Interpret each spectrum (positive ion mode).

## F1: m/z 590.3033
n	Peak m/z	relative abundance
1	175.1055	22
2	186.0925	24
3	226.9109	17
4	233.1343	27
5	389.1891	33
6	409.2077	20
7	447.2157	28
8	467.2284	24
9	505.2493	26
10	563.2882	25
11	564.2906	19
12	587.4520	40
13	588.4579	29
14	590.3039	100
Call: Mass differences fit HCN to 563.2882. Retention 629 s.

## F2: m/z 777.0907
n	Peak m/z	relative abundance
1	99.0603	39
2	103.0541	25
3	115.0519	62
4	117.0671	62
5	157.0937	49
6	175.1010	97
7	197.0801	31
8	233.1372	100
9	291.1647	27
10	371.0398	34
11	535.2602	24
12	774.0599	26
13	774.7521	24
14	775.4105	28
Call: Tentative composition C36H25O20+. A better scan would help confirm this. Some main peaks are unassigned, so the spectrum may be mixed. Retention 630 s.

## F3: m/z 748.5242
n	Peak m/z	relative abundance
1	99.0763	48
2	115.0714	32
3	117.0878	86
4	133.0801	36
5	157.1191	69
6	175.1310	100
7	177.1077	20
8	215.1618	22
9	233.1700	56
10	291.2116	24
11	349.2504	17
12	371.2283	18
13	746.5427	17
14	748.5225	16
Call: Unknown. Retention 577 s.

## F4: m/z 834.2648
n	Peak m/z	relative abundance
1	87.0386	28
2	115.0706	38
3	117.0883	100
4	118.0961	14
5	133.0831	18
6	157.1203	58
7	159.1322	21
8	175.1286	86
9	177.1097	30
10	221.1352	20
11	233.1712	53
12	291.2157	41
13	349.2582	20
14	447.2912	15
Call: Tentative composition C35H48NO22+. Some main peaks are unassigned, so the spectrum may be mixed. Retention 620 s.

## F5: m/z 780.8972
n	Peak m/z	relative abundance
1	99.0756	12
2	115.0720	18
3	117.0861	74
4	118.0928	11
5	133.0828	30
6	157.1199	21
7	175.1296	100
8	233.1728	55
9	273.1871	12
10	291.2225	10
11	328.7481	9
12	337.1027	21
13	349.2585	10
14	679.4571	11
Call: No annotation. Retention 588 s.

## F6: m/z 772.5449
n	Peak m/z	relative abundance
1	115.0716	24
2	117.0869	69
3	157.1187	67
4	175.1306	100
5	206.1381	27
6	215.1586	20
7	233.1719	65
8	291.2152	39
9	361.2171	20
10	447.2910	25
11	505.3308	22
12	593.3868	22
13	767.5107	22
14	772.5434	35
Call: Unknown. Retention 608 s.

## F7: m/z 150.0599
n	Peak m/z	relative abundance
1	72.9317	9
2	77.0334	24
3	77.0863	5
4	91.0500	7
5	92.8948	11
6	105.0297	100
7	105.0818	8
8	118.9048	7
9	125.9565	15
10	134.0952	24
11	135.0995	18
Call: Not annotated. Retention 833 s.

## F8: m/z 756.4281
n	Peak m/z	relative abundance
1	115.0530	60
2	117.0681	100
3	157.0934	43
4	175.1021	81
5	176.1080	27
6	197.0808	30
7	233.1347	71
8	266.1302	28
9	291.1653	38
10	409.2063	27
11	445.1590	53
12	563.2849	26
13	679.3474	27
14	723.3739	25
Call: Fragments with one fitting formula: 117.0681 C9H9+, 115.0530 C9H7+. Retention 643 s.

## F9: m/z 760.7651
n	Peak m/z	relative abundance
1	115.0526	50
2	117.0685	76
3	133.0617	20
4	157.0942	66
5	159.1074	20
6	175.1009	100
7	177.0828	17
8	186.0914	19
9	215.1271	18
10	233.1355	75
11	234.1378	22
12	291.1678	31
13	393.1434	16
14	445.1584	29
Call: Fragments with one fitting formula: 117.0685 C9H9+, 115.0526 C9H7+. Retention 639 s.

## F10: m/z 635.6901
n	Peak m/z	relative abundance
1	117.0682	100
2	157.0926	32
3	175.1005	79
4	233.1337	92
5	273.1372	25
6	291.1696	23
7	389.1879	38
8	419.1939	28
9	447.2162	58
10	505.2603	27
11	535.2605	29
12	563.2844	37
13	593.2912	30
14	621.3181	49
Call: Fragments with one fitting formula: 117.0682 C9H9+. Retention 630 s.

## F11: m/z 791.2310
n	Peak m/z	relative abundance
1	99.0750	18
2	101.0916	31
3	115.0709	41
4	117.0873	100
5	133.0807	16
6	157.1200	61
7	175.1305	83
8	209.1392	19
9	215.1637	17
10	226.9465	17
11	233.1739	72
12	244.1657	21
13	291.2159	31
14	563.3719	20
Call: Unknown. Retention 728 s.

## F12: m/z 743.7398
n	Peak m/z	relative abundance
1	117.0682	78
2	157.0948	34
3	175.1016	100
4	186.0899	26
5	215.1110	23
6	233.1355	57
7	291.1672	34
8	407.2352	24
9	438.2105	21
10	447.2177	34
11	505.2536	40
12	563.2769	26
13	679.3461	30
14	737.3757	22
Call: Fragments with one fitting formula: 117.0682 C9H9+. Retention 637 s.

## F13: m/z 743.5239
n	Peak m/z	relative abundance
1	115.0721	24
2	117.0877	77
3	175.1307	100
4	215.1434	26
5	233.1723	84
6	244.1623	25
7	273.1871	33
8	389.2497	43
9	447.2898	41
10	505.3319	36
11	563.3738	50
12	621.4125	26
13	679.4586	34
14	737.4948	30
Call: Unassigned. Retention 665 s.

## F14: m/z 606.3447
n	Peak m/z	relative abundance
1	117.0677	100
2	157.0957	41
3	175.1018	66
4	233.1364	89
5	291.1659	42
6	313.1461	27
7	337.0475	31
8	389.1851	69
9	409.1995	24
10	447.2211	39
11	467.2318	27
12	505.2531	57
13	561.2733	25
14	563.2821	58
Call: No confident match or formula. Retention 636 s.

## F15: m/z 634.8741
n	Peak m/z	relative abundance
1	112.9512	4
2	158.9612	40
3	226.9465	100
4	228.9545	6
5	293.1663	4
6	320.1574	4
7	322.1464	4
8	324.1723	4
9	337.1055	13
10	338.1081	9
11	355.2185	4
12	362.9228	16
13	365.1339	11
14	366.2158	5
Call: Reads as inorganic or metal-containing ion. Retention 797 s.

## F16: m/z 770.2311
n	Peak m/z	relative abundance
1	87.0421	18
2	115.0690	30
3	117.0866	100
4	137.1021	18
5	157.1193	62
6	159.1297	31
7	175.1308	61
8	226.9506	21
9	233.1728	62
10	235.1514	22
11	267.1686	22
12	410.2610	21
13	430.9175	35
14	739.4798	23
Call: Fragments with one fitting formula: 87.0421 C4H7O2+. Retention 691 s.

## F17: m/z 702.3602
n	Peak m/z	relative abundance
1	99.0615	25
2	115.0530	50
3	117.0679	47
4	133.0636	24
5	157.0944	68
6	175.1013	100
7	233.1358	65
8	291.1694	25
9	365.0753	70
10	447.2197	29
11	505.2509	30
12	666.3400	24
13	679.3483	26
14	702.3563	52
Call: Fragments with one fitting formula: 117.0679 C9H9+, 115.0530 C9H7+. Retention 629 s.

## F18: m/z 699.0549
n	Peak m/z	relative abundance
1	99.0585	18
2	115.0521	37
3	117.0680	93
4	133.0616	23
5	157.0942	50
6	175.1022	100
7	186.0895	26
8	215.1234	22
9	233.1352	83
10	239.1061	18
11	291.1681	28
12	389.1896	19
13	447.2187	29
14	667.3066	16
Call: Fragments with one fitting formula: 117.0680 C9H9+. Retention 632 s.

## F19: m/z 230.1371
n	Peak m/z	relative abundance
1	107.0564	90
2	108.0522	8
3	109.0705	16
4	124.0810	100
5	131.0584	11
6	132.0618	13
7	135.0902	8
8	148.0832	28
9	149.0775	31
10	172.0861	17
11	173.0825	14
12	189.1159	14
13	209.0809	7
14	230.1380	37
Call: Fragments with one fitting formula: 135.0902 C8H11N2+, 131.0584 C8H7N2+. Retention 795 s.

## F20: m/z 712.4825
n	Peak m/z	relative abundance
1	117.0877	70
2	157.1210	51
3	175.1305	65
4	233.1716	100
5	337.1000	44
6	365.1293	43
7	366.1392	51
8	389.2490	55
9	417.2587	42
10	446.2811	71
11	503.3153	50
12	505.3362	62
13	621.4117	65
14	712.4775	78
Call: Mass differences fit C3H9NO2 to 621.4117. Fragments with one fitting formula: 157.1210 C9H17O2+. Retention 695 s.

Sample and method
Sample origin: Mus musculus
Acquired on: maXis
Strain: C57BL/6NHsd
Material: feces
Project: Letrozole Treated Mice Fecal Metabolome
